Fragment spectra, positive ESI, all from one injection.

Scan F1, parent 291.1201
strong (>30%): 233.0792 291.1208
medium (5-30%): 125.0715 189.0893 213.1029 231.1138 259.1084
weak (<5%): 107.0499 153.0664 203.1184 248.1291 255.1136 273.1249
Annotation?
By mass alone: 125.0715 C6H9N2O+, 107.0499 C7H7O+. No confident formula. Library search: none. RT = 190 s

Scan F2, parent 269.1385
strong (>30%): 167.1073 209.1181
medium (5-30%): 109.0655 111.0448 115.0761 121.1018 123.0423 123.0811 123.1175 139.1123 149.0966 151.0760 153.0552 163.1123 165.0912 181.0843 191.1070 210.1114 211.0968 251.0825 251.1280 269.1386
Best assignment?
Neutral losses: H2O to 251.1280, C2H4O2 to 209.1181, C6H10O4 to 123.0811. Formula candidates: C14H21O5+, score 0.79. Under C14H21O5+: peaks explained: 251.1280 C14H19O4+, 211.0968 C11H15O4+, 209.1181 C12H17O3+, 191.1070 C12H15O2+, 167.1073 C10H15O2+, 165.0912 C10H13O2+, 163.1123 C11H15O+, 153.0552 C8H9O3+, 151.0760 C9H11O2+, 149.0966 C10H13O+, 139.1123 C9H15O+, 123.1175 C9H15+, 123.0811 C8H11O+, 121.1018 C9H13+, 115.0761 C6H11O2+, 111.0448 C6H7O2+, 109.0655 C7H9O+. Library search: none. RT = 190 s

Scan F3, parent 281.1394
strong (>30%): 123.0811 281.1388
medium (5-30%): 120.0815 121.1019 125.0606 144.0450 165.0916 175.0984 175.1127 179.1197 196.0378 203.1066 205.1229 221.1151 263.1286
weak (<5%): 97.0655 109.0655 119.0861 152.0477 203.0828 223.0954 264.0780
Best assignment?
Neutral losses: H2O to 263.1286, C6H10O5 to 119.0861. By mass alone: 125.0606 C7H9O2+, 123.0811 C8H11O+, 121.1019 C9H13+, 120.0815 C8H10N+, 119.0861 C9H11+, 109.0655 C7H9O+, 97.0655 C6H9O+. Often a marker: 120.0815 (phenylalanine immonium); isomers are possible. No confident formula. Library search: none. RT = 193 s

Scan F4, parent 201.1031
strong (>30%): 159.0923 [C10H11N2+ (loss of C2H2O)] 201.1029 [precursor]
medium (5-30%): 86.0973 91.0551 [C7H7+] 105.0342 [C7H5O+ (loss of C5H8N2)] 132.0814 [C9H10N+ (loss of C3H3NO)] 156.1389 160.0762 [C10H10NO+ (loss of C2H3N)] 173.1292 183.0919 [C12H11N2+ (loss of H2O)] 184.1339
weak (<5%): 85.0656 [C5H9O+]
Annotation?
[M+H-H2O]+ of C12H14N2O2; best candidate, uncertain: N-Acetylserotonin, CC(=O)NCCc1c[nH]c2ccc(O)cc12. RT = 194 s.
Structure candidates for C12H14N2O2 [M+H-H2O]+, most likely first: N-Acetylserotonin, CC(=O)NCCc1c[nH]c2ccc(O)cc12, p=50% | not listed, p=50%

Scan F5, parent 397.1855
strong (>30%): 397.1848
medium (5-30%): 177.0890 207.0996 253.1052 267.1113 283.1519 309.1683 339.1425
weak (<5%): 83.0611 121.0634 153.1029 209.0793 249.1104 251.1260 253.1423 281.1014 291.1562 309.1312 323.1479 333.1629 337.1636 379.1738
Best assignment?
By mass alone: 153.1029 C8H13N2O+, 83.0611 C4H7N2+. Formula candidates: C18H30NaO8+, score 0.15. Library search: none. RT = 194 s

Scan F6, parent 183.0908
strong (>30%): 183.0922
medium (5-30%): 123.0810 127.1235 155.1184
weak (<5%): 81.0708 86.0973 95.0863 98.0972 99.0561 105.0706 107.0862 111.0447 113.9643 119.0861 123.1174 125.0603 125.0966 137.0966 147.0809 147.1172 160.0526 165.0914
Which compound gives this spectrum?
By mass alone: 137.0966 C9H13O+, 125.0966 C8H13O+, 125.0603 C7H9O2+, 123.0810 C8H11O+, 119.0861 C9H11+, 111.0447 C6H7O2+, 107.0862 C8H11+, 105.0706 C8H9+, 86.0973 C5H12N+, 81.0708 C6H9+. Often a marker: 86.0973 (leucine or isoleucine immonium); isomers are possible. No confident formula. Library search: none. RT = 195 s

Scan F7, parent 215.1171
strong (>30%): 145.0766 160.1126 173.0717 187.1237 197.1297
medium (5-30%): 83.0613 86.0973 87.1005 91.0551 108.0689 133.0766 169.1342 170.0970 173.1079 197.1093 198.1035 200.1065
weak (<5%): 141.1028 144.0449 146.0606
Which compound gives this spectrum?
By mass alone: 173.1079 C11H13N2+, 170.0970 C12H12N+, 160.1126 C11H14N+, 145.0766 C9H9N2+, 133.0766 C8H9N2+, 91.0551 C7H7+, 86.0973 C5H12N+, 83.0613 C4H7N2+. No confident formula. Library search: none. RT = 196 s

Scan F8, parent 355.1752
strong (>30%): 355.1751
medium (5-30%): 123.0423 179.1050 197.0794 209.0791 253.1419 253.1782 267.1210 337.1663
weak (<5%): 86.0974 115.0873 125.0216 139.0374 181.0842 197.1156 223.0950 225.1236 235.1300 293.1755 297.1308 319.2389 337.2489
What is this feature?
By mass alone: 115.0873 C5H11N2O+, 86.0974 C5H12N+. Formula candidates: C14H23N6O5+, score 0.29. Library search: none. RT = 196 s

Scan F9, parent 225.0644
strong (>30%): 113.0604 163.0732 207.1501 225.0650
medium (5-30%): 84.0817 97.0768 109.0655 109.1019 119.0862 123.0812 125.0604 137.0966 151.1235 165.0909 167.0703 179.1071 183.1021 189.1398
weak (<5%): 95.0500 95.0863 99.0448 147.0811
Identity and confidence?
The ion is C11H10N2NaO2+. Another ion of the same compound would help confirm this. RT = 196 s

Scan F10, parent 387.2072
strong (>30%): 115.0873 [C5H11N2O+]
medium (5-30%): 98.0609 [C5H8NO+] 126.0556 [C6H8NO2+] 159.0558 [C9H7N2O+] 205.0615 [C10H9N2O3+] 245.1294 [C14H17N2O2+] 255.1207 300.1141 [C13H20N2O4S+•] 328.1096 345.1357
weak (<5%): 173.0715 [C10H9N2O+] 181.0847
Identity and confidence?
Best ion formula, uncertain: C17H31N4O4S+. RT = 196 s

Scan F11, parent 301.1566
strong (>30%): 301.1560 [precursor]
medium (5-30%): 97.0656 [C6H9O+] 103.0550 [C8H7+] 153.1028 [C8H13N2O+] 163.0733 167.0708 [C9H11O3+]
weak (<5%): 95.0863 [C7H11+] 101.0605 [C5H9O2+] 107.0499 [C7H7O+] 109.0655 [C7H9O+] 121.0656 [C8H9O+] 131.0497 [C9H7O+] 137.0967 [C9H13O+] 159.1171 [C12H15+] 177.0889 177.1279 [C12H17O+] 185.0818 195.1386 237.0641 250.0396 255.1507 [C16H19N2O+ (loss of CH2O2)] 278.0346
What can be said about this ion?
Best ion formula, uncertain: C17H21N2O3+. Another ion of the same compound would help confirm this. RT = 197 s

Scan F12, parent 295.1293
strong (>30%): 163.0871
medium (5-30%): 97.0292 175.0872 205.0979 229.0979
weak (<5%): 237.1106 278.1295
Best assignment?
Neutral losses: C5H8O4 to 163.0871. Formula candidates: C14H19N2O5+, score 0.54. Top candidate: [M+H]+ of C14H18N2O5. Under C14H19N2O5+: fragment formulas: 229.0979 C13H13N2O2+, 205.0979 C11H13N2O2+, 175.0872 C10H11N2O+, 163.0871 C9H11N2O+, 97.0292 C5H5O2+. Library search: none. RT = 197 s

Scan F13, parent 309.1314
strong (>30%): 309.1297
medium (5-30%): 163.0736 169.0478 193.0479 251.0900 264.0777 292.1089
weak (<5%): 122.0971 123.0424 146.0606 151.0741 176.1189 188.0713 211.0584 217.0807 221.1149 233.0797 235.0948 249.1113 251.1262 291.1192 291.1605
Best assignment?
Neutral losses: C6H10O4 to 163.0736. By mass alone: 122.0971 C8H12N+. No confident formula. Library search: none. RT = 197 s

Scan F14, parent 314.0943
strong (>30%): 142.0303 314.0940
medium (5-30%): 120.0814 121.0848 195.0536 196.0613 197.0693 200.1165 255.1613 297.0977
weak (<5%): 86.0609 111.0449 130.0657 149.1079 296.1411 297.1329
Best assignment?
By mass alone: 130.0657 C9H8N+, 120.0814 C8H10N+, 86.0609 C4H8NO+. Formula candidates: C16H13FN3O3+, score 0.19. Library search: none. RT = 197 s

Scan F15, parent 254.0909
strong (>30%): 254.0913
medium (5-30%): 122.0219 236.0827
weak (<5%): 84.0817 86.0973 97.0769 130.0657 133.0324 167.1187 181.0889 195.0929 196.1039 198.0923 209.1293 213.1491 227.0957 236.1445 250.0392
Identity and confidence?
The ion is C12H13N3NaO2+. Another ion of the same compound would help confirm this. RT = 199 s

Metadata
Organisms in the study include: Epicoccum, Bacillus
MS platform: Q Exactive
Preparation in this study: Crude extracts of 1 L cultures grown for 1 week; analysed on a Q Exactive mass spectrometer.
Study design: Crude extracts of fungal and bacterial strains isolated from citrus trees under high citrus greening (HLB) pressure were profiled by LC-MS. All strains inhibited Liberibacter crescens in vitro. The design has no replicated comparison groups.
This injection: time: 1 week; material: crude extract of culture
Project: Florida Citrus Strains crude extracts - 02212020
Tags: citrus
MassIVE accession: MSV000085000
